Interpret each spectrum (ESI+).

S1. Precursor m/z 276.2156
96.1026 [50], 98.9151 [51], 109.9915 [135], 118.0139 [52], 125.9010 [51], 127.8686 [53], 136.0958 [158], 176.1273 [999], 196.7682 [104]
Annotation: Tentative formulas, best first: C14H30NO4+ (50% of fragment height). If C14H30NO4+: peaks explained: 176.1273 C8H18NO3+, 136.0958 C5H14NO3+. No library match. Retention time: 436 s.

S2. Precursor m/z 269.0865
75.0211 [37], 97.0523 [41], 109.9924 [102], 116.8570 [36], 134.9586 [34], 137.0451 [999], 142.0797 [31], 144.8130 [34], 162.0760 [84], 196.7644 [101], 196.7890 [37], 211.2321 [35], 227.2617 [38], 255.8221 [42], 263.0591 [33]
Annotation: Likely formula C10H12N4O5 ([M+H]+, ion C10H13N4O5+). This scan alone may not settle the call. Retention time: 516 s.
Peak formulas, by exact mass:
  137.0451 C5H5N4O+
Candidates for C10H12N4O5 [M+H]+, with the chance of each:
  Inosine, O=c1nc[nH]c2c1ncn2C1OC(CO)C(O)C1O: 0.25
  Allopurinol riboside, OCC1OC(n2ncc3c(O)ncnc32)C(O)C1O: 0.04
  something else: 0.71

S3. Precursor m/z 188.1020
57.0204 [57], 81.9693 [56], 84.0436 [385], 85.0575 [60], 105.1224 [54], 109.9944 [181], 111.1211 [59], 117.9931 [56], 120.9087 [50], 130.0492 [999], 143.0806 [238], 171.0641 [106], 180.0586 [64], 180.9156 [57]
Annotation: Likely formula C7H13N3O3 ([M+H]+, ion C7H14N3O3+). Class: Carboxylic acids and derivatives. Retention time: 707 s.
Peak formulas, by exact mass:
  84.0436 C4H6NO+
  130.0492 C5H8NO3+
  143.0806 C6H11N2O2+
Candidates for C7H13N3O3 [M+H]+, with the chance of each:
  CC(=N)NC(=O)CCC(N)C(=O)O (in silico): 0.11
  C=C(N)NC(CCC(N)=O)C(=O)O (in silico): 0.06
  something else: 0.83

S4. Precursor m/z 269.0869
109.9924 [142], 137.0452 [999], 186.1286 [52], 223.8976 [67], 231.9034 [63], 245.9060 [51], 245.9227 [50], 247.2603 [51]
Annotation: Likely formula C10H12N4O5 ([M+H]+, ion C10H13N4O5+). Retention time: 494 s.
Peak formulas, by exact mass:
  137.0452 C5H5N4O+
Candidates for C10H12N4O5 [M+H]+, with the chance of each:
  Inosine, O=c1nc[nH]c2c1ncn2C1OC(CO)C(O)C1O: 0.30
  Allopurinol riboside, OCC1OC(n2ncc3c(O)ncnc32)C(O)C1O: 0.08
  something else: 0.62

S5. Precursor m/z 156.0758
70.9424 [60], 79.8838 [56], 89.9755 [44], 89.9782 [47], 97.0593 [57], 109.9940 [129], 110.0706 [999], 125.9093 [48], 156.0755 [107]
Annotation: Tentatively histidine, NC(Cc1c[nH]cn1)C(=O)O (C6H9N3O2, [M+H]+). Retention time: 736 s.
Peak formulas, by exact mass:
  110.0706 C5H8N3+
  156.0755 C6H10N3O2+ precursor
Candidates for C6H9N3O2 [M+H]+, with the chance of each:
  histidine, NC(Cc1c[nH]cn1)C(=O)O: 0.56
  Cc1ncc(N)n1CC(=O)O (in silico): 0.05
  3-(1-Pyrazolyl)-alanine, NC(Cn1cccn1)C(=O)O: 0.04
  something else: 0.35

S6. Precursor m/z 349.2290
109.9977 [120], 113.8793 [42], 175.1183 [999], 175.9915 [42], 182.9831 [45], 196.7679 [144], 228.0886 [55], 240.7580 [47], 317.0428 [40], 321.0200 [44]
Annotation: Likely formula C6H14N4O2 ([2M+H]+, ion C12H29N8O4+). Another ion of the same compound would help confirm this. Retention time: 1523 s.
Peak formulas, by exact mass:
  109.9977 C3N3O2+
  175.1183 C6H15N4O2+

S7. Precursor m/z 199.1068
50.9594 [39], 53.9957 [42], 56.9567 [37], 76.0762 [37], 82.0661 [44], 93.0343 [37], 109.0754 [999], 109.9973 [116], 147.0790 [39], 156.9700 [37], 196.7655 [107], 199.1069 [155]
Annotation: Likely formula C9H14N2O3 ([M+H]+, ion C9H15N2O3+). Retention time: 1467 s.
Peak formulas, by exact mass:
  109.0754 C6H9N2+
  199.1069 C9H15N2O3+ precursor
Candidates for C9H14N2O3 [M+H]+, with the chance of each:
  1-(1-methylimidazol-2-yl)ethyl 2-hydroxypropanoate, CC(O)C(=O)OC(C)c1nccn1C: 0.11
  something else: 0.89

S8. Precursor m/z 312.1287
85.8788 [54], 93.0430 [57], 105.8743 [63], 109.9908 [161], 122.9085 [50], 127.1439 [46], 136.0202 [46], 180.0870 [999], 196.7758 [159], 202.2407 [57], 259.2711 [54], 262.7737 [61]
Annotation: Likely formula C12H17N5O5 ([M+H]+, ion C12H18N5O5+). This scan alone may not settle the call. Retention time: 372 s.
Peak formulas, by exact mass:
  180.0870 C7H10N5O+
Candidates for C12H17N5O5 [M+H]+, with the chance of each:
  N2,N2-Dimethylguanosine, CN(C)c1nc2c(ncn2C2OC(CO)C(O)C2O)c(=O)[nH]1: 0.38
  something else: 0.62

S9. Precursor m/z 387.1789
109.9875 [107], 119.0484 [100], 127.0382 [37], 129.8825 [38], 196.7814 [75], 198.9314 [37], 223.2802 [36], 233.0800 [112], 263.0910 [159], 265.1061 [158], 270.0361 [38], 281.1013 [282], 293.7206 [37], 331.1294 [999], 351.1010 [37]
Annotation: Best ion formula, uncertain: C22H27O6+. This spectrum alone may not be enough to confirm it. Some main peaks are unassigned, so the spectrum may be mixed. Retention time: 194 s.

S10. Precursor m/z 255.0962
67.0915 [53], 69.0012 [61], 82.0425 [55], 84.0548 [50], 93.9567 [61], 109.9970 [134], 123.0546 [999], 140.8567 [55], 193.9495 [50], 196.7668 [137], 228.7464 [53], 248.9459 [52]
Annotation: Best ion formula, uncertain: C11H15N2O5+. This scan alone may not settle the call. Retention time: 1698 s.
Peak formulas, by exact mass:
  123.0546 C6H7N2O+

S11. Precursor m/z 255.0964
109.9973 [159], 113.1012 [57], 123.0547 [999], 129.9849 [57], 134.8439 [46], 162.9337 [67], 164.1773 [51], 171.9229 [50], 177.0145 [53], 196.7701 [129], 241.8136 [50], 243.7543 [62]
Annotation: The ion is C11H15N2O5+. This scan alone may not settle the call. Retention time: 1569 s.
Peak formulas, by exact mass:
  123.0547 C6H7N2O+

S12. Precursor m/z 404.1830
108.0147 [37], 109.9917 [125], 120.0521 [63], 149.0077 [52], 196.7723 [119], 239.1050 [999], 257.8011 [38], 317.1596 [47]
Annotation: Tentative formulas, best first: C18H31NO7P+ (65% of fragment height). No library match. Retention time: 472 s.

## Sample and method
Species: Schizosaccharomyces pombe
Acquired on: LTQ Orbitrap Classic (Thermo Scientific)
Material: cell extract
Study: MetaboLights MTBLS316 - GNPS Specific biomarkers for stochastic division patterns and starvation-induced quiescence under limited glucose levels in fission yeast
